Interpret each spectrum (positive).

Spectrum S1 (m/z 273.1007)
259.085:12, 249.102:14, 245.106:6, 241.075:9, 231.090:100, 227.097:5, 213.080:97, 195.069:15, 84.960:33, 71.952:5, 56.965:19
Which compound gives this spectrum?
Probably not a sample metabolite as such: calcium adduct ion, CaC11H21O5+. Estimated probability 0.78. tR 756 s.

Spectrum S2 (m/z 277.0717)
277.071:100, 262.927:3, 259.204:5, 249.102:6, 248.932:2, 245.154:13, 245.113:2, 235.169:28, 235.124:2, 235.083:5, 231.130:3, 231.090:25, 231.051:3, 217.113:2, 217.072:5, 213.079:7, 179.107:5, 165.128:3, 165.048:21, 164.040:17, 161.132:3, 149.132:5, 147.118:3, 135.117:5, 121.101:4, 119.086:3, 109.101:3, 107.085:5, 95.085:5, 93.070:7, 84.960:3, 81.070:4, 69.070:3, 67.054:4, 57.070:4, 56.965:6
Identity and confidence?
Not annotated. tR 756 s.

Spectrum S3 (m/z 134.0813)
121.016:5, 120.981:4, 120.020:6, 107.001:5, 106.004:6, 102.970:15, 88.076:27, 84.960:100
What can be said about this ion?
Best ion formula, uncertain: C5H12NO3+. The call may need more than this one scan. Much of the strong signal is not assigned to this ion. tR 757 s.

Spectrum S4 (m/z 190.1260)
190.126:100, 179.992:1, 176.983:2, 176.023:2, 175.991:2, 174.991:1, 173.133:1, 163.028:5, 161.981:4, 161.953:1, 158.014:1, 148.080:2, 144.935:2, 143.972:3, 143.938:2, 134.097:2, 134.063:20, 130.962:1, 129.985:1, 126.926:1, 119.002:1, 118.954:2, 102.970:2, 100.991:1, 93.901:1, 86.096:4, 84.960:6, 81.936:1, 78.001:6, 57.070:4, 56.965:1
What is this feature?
Best ion formula, uncertain: C9H20NOS+. Estimated probability 0.82. tR 757 s.
Annotated peaks: 57.070 C4H9+; 78.001 CH4NOS+; 86.096 C5H12N+; 134.063 C5H12NOS+ (C4H8 lost); 190.126 C9H20NOS+ precursor

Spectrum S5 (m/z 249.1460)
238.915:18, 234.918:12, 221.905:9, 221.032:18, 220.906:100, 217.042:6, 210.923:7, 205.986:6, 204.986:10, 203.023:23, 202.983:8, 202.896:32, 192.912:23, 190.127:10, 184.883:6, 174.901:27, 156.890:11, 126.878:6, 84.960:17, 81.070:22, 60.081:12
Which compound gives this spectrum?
No confident match or formula. tR 758 s.

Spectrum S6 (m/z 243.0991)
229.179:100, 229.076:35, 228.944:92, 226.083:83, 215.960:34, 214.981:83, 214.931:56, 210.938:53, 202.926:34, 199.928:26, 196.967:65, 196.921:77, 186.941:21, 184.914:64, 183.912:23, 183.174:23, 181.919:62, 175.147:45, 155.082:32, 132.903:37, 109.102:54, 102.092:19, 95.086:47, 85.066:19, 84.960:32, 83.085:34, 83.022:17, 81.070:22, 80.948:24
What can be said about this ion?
Unassigned. tR 758 s.

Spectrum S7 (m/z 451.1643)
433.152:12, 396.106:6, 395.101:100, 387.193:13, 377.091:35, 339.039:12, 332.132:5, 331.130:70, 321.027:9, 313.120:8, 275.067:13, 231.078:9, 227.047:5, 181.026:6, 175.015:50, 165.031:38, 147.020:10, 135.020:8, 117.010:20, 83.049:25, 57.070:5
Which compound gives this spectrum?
Best ion formula, uncertain: C19H33O8P2+. Estimated probability 0.61. tR 759 s.
Annotated peaks: 57.070 C4H9+; 83.049 C5H7O+; 135.020 C4H8O3P+; 147.020 C5H8O3P+; 165.031 C5H10O4P+; 175.015 C6H8O4P+; 181.026 C5H10O5P+; 227.047 C10H12O4P+; 231.078 C10H16O4P+; 313.120 C15H22O5P+; 339.039 C11H17O8P2+; 377.091 C15H23O7P2+ (C4H10O lost); 395.101 C15H25O8P2+ (C4H8 lost); 433.152 C19H31O7P2+ (H2O lost)

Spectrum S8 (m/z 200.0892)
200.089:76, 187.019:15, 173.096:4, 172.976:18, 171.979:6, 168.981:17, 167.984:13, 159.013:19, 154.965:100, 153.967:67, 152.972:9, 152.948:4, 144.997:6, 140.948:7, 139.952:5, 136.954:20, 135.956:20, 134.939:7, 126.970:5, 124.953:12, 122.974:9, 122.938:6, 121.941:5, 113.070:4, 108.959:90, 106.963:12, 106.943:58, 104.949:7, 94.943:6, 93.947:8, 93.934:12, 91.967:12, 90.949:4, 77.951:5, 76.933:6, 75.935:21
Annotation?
Reads as inorganic or metal-containing ion. Estimated probability 0.80. tR 759 s.

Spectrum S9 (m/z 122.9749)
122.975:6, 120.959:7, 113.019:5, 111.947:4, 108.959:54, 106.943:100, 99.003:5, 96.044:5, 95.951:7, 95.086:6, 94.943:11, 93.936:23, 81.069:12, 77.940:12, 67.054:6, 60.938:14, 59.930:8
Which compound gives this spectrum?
Reads as inorganic or metal-containing ion. Estimated probability 0.80. tR 759 s.

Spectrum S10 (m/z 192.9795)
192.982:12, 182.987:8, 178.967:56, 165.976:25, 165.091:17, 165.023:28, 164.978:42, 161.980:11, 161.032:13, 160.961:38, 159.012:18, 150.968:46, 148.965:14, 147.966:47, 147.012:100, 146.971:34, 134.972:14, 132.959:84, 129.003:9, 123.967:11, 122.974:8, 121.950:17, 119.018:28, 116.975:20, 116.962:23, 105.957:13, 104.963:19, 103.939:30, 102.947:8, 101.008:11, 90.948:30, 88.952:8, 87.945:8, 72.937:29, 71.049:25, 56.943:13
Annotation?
Reads as inorganic or metal-containing ion. Estimated probability 0.80. tR 760 s.

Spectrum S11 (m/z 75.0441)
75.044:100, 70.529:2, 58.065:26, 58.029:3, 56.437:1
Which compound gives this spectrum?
Ion C3H7O2+, likely [M+H]+ of C3H6O2; structure open. tR 760 s.

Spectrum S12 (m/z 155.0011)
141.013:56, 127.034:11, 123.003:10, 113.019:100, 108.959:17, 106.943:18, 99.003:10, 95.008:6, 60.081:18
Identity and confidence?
Precursor loses C2H6O to 108.959. tR 760 s.

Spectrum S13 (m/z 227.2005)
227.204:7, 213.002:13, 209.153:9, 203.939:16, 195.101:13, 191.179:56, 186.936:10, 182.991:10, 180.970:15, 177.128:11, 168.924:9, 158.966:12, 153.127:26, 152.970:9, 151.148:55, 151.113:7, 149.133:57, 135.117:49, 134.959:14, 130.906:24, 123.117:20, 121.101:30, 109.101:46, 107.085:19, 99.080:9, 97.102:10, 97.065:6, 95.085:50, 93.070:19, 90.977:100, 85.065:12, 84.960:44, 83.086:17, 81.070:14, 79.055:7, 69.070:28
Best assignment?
Ion C14H27O2+, likely [M+H]+ of C14H26O2; structure open. Estimated probability 0.93. tR 760 s.
Annotated peaks: 69.070 C5H9+; 79.055 C6H7+; 81.070 C6H9+; 83.086 C6H11+; 85.065 C5H9O+; 93.070 C7H9+; 95.085 C7H11+; 97.065 C6H9O+; 97.102 C7H13+; 99.080 C6H11O+; 107.085 C8H11+; 109.101 C8H13+; 121.101 C9H13+; 123.117 C9H15+; 149.133 C11H17+ (C3H10O2 lost); 151.148 C11H19+ (C3H8O2 lost); 153.127 C10H17O+ (C4H10O lost); 191.179 C14H23+ (2 H2O lost)

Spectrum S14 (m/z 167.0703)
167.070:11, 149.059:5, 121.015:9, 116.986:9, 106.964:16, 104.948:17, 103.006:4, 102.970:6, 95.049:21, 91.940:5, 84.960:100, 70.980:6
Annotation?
Best ion formula, uncertain: C9H11O3+. Possibly formed in the source. Much of the strong signal is not assigned to this ion. tR 761 s.

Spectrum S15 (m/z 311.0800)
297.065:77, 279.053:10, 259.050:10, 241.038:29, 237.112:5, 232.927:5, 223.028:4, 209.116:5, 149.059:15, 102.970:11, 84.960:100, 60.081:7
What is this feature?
Probably not a sample metabolite as such: calcium adduct ion, CaC13H19O6+. Estimated probability 0.69. tR 761 s.

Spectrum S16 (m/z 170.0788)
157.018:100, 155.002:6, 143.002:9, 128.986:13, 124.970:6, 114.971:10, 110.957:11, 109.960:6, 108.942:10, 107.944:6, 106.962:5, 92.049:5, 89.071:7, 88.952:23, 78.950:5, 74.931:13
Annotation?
Best ion formula, uncertain: C6H13NNaO3+. This ion alone may not settle the call. Much of the strong signal is not assigned to this ion. tR 762 s.

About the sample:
Species: Mus musculus
Acquired on: Q Exactive HF
This injection: material: pancreatic islets
Dataset: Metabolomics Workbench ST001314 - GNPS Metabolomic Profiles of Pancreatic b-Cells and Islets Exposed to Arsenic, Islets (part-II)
